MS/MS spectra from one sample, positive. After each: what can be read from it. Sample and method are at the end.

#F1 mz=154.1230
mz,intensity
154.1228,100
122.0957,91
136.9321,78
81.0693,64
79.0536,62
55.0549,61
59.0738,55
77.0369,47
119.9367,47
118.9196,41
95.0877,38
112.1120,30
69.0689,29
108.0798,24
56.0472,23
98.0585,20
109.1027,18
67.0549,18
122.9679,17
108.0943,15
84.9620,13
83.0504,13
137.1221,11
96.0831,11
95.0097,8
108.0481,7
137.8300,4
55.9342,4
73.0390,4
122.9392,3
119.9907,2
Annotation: Ion formula probably C9H16NO+. Retention time: 2.5 min.

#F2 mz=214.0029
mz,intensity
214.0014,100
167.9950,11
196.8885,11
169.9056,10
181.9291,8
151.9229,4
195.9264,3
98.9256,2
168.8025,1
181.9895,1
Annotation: Likely inorganic or metal-containing ion. Retention time: 2.5 min.

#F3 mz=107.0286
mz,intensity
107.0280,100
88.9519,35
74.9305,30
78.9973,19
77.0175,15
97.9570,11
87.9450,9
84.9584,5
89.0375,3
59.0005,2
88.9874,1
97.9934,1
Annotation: Precursor loses C2H4 to 78.9973, CH2O to 77.0175. Retention time: 2.5 min.

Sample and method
Organism: Mus musculus
Instrument: 6545 Q-TOF LC/MS
Latitude and longitude as deposited: 40.00 N, 83.02 W
Extract: chloroform-methanol-water (1:3:1)
Treatment: no ARDS, untreated
Health: healthy
Material: bronchoalveolar lavage fluid
Data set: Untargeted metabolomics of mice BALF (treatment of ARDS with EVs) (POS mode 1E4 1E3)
Tags: BALF, Mouse, ARDS, lung inflammation, Extracellular vesicles
Repository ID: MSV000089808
